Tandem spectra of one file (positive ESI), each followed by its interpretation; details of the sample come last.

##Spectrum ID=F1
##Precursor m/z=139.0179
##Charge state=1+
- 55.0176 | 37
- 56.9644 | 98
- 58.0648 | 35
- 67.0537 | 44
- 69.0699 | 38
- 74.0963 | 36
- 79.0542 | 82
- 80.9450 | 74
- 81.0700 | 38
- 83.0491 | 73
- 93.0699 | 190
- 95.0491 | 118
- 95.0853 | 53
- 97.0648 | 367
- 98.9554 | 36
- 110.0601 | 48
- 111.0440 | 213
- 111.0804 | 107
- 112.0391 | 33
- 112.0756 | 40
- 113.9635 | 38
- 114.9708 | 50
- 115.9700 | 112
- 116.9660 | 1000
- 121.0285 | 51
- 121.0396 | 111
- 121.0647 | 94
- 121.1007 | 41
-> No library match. No confident formula. RT 0.7 min.

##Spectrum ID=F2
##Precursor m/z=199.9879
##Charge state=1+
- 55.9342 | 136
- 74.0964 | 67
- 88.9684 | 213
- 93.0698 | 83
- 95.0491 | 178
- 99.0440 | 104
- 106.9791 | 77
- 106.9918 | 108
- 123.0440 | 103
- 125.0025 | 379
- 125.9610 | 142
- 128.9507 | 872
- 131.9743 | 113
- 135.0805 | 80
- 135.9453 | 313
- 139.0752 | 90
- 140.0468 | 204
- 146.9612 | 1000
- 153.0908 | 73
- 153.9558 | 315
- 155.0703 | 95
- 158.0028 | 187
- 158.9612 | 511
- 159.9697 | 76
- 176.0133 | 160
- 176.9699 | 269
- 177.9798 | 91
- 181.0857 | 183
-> Reads as iron adduct ion (FeC5H8N2O3+). RT 0.7 min.

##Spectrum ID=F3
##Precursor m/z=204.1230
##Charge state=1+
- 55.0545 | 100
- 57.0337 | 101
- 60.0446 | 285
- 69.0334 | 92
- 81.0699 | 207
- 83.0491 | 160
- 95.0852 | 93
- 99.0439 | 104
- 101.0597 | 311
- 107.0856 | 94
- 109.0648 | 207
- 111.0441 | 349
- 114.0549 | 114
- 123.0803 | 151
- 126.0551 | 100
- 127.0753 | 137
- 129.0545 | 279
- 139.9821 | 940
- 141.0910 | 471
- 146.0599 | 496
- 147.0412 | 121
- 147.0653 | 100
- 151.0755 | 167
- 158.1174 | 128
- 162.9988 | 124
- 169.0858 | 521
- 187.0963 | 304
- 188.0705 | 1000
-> The ion is C9H18NO4+. RT 0.7 min.
Annotated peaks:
- m/z 55.0545 C4H7+ (C5H11NO4 lost)
- m/z 57.0337 C3H5O+ (C6H13NO3 lost)
- m/z 69.0334 C4H5O+ (C5H13NO3 lost)
- m/z 81.0699 C6H9+ (C3H9NO4 lost)
- m/z 83.0491 C5H7O+ (C4H11NO3 lost)
- m/z 95.0852 C7H11+ (C2H7NO4 lost)
- m/z 99.0439 C5H7O2+ (C4H11NO2 lost)
- m/z 101.0597 C5H9O2+ (C4H9NO2 lost)
- m/z 107.0856 C8H11+ (CH7NO4 lost)
- m/z 109.0648 C7H9O+ (C2H9NO3 lost)
- m/z 111.0441 C6H7O2+ (C3H11NO2 lost)
- m/z 123.0803 C8H11O+ (CH7NO3 lost)
- m/z 127.0753 C7H11O2+ (C2H7NO2 lost)
- m/z 129.0545 C6H9O3+ (C3H9NO lost)
- m/z 141.0910 C8H13O2+ (CH5NO2 lost)
- m/z 151.0755 C9H11O2+ (2 H2O + NH3 lost)
- m/z 158.1174 C8H16NO2+ (CH2O2 lost)
- m/z 169.0858 C9H13O3+ (H2O + NH3 lost)
- m/z 187.0963 C9H15O4+ (NH3 lost)

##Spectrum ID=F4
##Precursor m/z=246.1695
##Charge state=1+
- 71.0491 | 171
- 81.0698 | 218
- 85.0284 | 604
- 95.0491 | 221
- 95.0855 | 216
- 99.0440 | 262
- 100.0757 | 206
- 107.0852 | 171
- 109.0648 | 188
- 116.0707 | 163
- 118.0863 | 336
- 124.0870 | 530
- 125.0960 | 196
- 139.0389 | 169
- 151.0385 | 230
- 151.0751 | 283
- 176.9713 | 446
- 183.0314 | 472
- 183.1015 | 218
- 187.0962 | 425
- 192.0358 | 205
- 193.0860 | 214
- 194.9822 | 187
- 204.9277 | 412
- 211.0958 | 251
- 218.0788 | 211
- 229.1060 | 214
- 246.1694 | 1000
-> Best ion formula, uncertain: C12H24NO4+. RT 0.8 min.
Annotated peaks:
- m/z 71.0491 C4H7O+ (C8H17NO3 lost)
- m/z 81.0698 C6H9+ (C6H15NO4 lost)
- m/z 85.0284 C4H5O2+ (C8H19NO2 lost)
- m/z 95.0491 C6H7O+ (C6H17NO3 lost)
- m/z 95.0855 C7H11+ (C5H13NO4 lost)
- m/z 99.0440 C5H7O2+ (C7H17NO2 lost)
- m/z 100.0757 C5H10NO+ (C7H14O3 lost)
- m/z 107.0852 C8H11+ (C4H13NO4 lost)
- m/z 109.0648 C7H9O+ (C5H15NO3 lost)
- m/z 116.0707 C5H10NO2+ (C7H14O2 lost)
- m/z 118.0863 C5H12NO2+ (C7H12O2 lost)
- m/z 125.0960 C8H13O+ (C4H11NO3 lost)
- m/z 151.0751 C9H11O2+ (C3H13NO2 lost)
- m/z 183.1015 C10H15O3+ (C2H9NO lost)
- m/z 187.0962 C9H15O4+ (C3H9N lost)
- m/z 246.1694 C12H24NO4+ (precursor)

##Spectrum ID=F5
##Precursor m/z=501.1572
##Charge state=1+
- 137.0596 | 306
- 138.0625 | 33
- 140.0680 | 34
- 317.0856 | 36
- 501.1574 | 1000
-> Tentatively Kelampayoside A, COc1cc(OC2OC(COC3OCC(O)(CO)C3O)C(O)C(O)C2O)cc(OC)c1OC or a related isomer (C20H30O13, [M+Na]+). RT 0.8 min.
Annotated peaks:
- m/z 137.0596 C8H9O2+
- m/z 317.0856 C13H17O9+ (C7H13NaO4 lost)
- m/z 501.1574 C20H30NaO13+ (precursor)
Possible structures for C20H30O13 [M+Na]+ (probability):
- Kelampayoside A, COc1cc(OC2OC(COC3OCC(O)(CO)C3O)C(O)C(O)C2O)cc(OC)c1OC, p=0.15
- COc1cc(OC2OC(COC3OCC(O)C(O)C3O)C(O)C(O)C2O)cc(OC)c1OC, p=0.04
- not listed, p=0.81

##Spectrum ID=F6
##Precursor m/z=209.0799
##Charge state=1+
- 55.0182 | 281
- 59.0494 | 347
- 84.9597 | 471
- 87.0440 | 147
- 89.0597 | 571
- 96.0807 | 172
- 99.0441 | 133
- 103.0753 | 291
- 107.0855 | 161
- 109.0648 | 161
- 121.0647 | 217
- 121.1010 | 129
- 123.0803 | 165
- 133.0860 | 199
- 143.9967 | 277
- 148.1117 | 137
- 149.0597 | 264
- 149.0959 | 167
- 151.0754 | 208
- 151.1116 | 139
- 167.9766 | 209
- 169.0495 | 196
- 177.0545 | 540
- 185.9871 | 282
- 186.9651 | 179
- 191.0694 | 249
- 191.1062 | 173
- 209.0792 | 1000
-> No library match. No confident formula. Losses from the precursor: H2O to 191.0694, CH4O to 177.0545, C2H4O2 to 149.0597, C3H2O3 to 123.0803. Fragments with one fitting formula: 169.0495 C8H9O4+, 151.0754 C9H11O2+, 149.0959 C10H13O+, 133.0860 C6H13O3+, 123.0803 C8H11O+, 121.1010 C9H13+, 121.0647 C8H9O+, 109.0648 C7H9O+, 107.0855 C8H11+, 103.0753 C5H11O2+, 99.0441 C5H7O2+, 89.0597 C4H9O2+, 87.0440 C4H7O2+, 59.0494 C3H7O+, 55.0182 C3H3O+. RT 0.8 min.

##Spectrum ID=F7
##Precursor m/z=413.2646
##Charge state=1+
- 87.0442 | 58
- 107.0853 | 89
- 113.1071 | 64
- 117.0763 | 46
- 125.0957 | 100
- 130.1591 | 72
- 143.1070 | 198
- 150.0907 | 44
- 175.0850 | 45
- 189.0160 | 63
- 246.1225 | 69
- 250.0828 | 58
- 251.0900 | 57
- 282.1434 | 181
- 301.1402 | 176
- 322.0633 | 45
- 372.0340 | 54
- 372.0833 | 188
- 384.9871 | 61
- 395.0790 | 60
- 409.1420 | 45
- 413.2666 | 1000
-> Best ion formula, uncertain: C24H38NaO4+. A better scan would help confirm this. RT 0.8 min.

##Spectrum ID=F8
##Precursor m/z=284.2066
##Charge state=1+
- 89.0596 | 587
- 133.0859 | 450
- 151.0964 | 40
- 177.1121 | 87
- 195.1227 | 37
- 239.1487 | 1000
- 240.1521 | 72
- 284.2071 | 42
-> [M+NH4]+ of C12H26O6; best candidate, uncertain: 3,6,9,12,15-Pentaoxaheptadecan-1-ol, CCOCCOCCOCCOCCOCCO. RT 0.8 min.
Annotated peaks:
- m/z 89.0596 C4H9O2+ (C8H21NO4 lost)
- m/z 133.0859 C6H13O3+ (C6H17NO3 lost)
- m/z 239.1487 C10H23O6+ (C2H7N lost)
- m/z 284.2071 C12H30NO6+ (precursor)
Possible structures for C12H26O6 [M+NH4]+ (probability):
- 3,6,9,12,15-Pentaoxaheptadecan-1-ol, CCOCCOCCOCCOCCOCCO, p=0.55
- not listed, p=0.45

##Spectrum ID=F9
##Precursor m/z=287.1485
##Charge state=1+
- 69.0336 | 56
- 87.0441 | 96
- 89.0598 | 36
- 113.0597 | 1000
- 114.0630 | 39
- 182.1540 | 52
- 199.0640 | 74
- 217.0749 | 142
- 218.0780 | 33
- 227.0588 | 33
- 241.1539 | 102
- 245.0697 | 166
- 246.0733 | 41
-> [M+H]+ of C14H22O6; best candidate, uncertain: C=C(C)C(=O)OCCOCCOCCOC(=O)C(=C)C. RT 0.8 min.
Annotated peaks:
- m/z 69.0336 C4H5O+
- m/z 87.0441 C4H7O2+
- m/z 113.0597 C6H9O2+ (C8H14O4 lost)
Possible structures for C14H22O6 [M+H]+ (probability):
- C=C(C)C(=O)OCCOCCOCCOC(=O)C(=C)C, p=0.53
- CC=CC(=O)OCCOCCOCCOC(=O)C=CC, p=0.03
- not listed, p=0.44

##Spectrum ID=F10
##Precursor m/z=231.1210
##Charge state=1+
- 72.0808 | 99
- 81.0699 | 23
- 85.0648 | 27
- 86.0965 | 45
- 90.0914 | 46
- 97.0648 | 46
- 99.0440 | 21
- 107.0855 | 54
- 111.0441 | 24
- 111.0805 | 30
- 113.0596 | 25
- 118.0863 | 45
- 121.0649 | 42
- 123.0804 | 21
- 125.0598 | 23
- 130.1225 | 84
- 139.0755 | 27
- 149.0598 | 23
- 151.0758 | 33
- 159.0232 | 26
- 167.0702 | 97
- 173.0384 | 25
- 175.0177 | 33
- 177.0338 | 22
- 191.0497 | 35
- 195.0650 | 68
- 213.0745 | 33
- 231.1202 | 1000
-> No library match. No confident formula. Fragments with one fitting formula: 139.0755 C8H11O2+, 125.0598 C7H9O2+, 123.0804 C8H11O+, 113.0596 C6H9O2+, 111.0805 C7H11O+, 111.0441 C6H7O2+, 107.0855 C8H11+, 99.0440 C5H7O2+, 97.0648 C6H9O+, 90.0914 C4H12NO+, 86.0965 C5H12N+, 85.0648 C5H9O+, 81.0699 C6H9+, 72.0808 C4H10N+. RT 0.8 min.

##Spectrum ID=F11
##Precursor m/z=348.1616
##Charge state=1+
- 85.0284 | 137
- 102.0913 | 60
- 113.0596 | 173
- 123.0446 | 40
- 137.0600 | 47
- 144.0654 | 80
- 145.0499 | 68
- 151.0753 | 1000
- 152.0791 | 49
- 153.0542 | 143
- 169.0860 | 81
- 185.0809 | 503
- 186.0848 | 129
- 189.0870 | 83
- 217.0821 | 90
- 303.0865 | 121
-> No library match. No confident formula. Fragments with one fitting formula: 169.0860 C9H13O3+, 153.0542 C8H9O3+, 151.0753 C9H11O2+, 145.0499 C6H9O4+, 144.0654 C6H10NO3+, 113.0596 C6H9O2+, 102.0913 C5H12NO+, 85.0284 C4H5O2+. RT 0.9 min.

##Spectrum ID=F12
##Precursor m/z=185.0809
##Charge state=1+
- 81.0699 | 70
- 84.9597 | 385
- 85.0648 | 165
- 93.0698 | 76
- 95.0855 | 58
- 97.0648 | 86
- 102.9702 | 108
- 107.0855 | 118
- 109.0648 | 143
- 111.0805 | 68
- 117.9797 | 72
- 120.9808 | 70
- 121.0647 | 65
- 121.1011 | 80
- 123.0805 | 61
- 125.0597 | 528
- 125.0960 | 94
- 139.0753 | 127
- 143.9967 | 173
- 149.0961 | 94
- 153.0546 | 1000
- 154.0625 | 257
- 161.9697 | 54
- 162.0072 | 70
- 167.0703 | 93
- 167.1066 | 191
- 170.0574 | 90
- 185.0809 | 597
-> Ion C9H13O4+, likely [M+H]+ of C9H12O4; structure open. RT 0.9 min.
Annotated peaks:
- m/z 81.0699 C6H9+ (C3H4O4 lost)
- m/z 85.0648 C5H9O+ (C4H4O3 lost)
- m/z 93.0698 C7H9+ (C2H4O4 lost)
- m/z 95.0855 C7H11+ (C2H2O4 lost)
- m/z 97.0648 C6H9O+ (C3H4O3 lost)
- m/z 107.0855 C8H11+ (CH2O4 lost)
- m/z 109.0648 C7H9O+ (C2H4O3 lost)
- m/z 111.0805 C7H11O+ (C2H2O3 lost)
- m/z 121.0647 C8H9O+ (CH2O2 + H2O lost)
- m/z 123.0805 C8H11O+ (CH2O3 lost)
- m/z 125.0597 C7H9O2+ (C2H4O2 lost)
- m/z 139.0753 C8H11O2+ (CH2O2 lost)
- m/z 153.0546 C8H9O3+ (CH4O lost)
- m/z 154.0625 C8H10O3+•
- m/z 167.0703 C9H11O3+ (H2O lost)
- m/z 185.0809 C9H13O4+ (precursor)

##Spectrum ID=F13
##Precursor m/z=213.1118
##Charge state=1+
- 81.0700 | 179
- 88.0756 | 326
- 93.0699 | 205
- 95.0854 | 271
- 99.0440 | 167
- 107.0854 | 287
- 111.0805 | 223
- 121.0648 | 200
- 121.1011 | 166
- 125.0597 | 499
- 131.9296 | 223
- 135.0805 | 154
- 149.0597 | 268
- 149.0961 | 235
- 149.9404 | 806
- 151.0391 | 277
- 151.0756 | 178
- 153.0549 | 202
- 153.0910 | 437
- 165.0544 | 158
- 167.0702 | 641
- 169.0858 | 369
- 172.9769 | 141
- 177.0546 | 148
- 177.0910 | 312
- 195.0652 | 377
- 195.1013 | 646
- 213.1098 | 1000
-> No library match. No confident formula. Losses from the precursor: H2O to 195.1013, 2 H2O to 177.0910, C2H6O to 167.0702, C2H4O2 to 153.0910. Fragments with one fitting formula: 153.0910 C9H13O2+, 153.0549 C8H9O3+, 151.0756 C9H11O2+, 149.0961 C10H13O+, 135.0805 C9H11O+, 125.0597 C7H9O2+, 121.1011 C9H13+, 121.0648 C8H9O+, 111.0805 C7H11O+, 107.0854 C8H11+, 99.0440 C5H7O2+, 95.0854 C7H11+, 93.0699 C7H9+, 88.0756 C4H10NO+, 81.0700 C6H9+. RT 0.9 min.

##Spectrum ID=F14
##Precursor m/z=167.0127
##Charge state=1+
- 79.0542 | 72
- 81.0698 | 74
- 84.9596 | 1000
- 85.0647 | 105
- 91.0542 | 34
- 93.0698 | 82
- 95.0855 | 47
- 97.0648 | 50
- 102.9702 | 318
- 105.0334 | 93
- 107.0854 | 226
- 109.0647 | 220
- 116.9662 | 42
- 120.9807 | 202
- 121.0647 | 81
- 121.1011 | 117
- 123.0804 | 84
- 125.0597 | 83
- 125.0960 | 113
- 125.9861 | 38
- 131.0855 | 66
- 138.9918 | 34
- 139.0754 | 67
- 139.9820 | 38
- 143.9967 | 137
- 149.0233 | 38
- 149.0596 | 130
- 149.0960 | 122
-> Reads as inorganic or metal-containing ion. A better scan would help confirm this. RT 0.9 min.

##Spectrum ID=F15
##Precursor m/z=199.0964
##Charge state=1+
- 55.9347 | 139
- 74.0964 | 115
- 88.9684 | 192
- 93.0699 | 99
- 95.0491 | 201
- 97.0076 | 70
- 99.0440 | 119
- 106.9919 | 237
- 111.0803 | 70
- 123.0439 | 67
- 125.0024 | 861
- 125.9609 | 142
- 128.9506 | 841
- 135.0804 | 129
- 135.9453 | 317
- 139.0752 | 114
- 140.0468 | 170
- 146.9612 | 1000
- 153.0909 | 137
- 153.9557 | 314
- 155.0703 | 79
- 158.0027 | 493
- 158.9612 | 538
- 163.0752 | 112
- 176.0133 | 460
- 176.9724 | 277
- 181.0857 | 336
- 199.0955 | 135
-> Ion C10H15O4+, likely [M+H]+ of C10H14O4; structure open. Much of the strong signal is not assigned to this ion. RT 0.9 min.

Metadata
Source given for the study: built environment
MS platform: Q Exactive
Material: metal surface swab
Method: C18 positive ESI Q Exactive Plus
Extract: 50% ethanol
Surface location: flag
Setting: office building
Project: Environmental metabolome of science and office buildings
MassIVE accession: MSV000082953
